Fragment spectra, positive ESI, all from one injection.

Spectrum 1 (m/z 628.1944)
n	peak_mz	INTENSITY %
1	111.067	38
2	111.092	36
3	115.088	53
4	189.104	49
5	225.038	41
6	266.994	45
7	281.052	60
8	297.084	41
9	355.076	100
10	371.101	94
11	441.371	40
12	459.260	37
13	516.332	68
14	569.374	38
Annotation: Reads as siloxane background ion. A better scan would help confirm this. Estimated probability 0.93. Retention time: 8.0 min.

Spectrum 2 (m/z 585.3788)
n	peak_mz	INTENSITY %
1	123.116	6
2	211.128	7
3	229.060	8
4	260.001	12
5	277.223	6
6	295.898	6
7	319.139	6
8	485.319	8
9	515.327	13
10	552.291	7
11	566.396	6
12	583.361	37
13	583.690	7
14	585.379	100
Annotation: Tentative composition C30H58NaO7S+. Another ion of the same compound would help confirm this. Retention time: 8.0 min.

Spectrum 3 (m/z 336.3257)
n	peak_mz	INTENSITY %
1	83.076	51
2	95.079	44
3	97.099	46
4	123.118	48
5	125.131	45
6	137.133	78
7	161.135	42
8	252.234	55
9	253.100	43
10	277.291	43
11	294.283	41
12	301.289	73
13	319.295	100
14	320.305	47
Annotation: Composition C22H42NO+; not identified further. A better scan would help confirm this. Retention time: 7.9 min.

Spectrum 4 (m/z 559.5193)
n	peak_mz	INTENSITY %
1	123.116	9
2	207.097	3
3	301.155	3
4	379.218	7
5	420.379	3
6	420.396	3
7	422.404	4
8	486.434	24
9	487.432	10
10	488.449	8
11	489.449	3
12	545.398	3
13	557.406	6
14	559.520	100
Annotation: No confident formula. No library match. Retention time: 8.0 min.

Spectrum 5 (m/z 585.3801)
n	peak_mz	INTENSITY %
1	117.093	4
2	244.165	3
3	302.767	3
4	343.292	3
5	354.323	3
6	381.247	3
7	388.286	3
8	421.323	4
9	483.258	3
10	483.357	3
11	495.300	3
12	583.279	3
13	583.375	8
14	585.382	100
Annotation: Tentative composition C30H58NaO7S+. Another ion of the same compound would help confirm this. Retention time: 8.0 min.

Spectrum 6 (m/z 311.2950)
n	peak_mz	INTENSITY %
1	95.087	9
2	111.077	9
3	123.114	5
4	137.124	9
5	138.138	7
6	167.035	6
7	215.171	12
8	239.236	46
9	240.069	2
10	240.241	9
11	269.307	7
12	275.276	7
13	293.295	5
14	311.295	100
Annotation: Tentative composition C20H39O2+. Retention time: 8.0 min.

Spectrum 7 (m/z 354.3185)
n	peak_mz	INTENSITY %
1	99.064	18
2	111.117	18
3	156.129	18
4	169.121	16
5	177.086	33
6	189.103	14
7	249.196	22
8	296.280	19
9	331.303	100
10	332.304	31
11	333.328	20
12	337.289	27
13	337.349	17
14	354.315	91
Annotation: By mass alone: 111.117 C8H15+. No confident formula. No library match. Retention time: 8.0 min.

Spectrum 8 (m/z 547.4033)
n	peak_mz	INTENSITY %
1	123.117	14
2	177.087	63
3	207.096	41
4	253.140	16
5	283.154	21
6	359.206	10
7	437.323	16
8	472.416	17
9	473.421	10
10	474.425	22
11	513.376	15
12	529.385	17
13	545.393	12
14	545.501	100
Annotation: Tentative composition C30H59O6S+. A better scan would help confirm this. Much of the strong signal is not assigned to this ion. Retention time: 7.9 min.

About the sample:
Organism or sample type: Homo sapiens
Instrument: maXis
Preparation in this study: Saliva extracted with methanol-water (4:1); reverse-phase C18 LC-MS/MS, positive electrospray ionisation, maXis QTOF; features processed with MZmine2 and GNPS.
Sample metadata: method: C18 reverse phase, ESI positive, maXis; material: saliva; dentition stage: Mixed; clinical group: healthy, caries free; extract: methanol-water (4:1)
Title: Children Saliva
Tags: Saliva Childhood Caries Health
MassIVE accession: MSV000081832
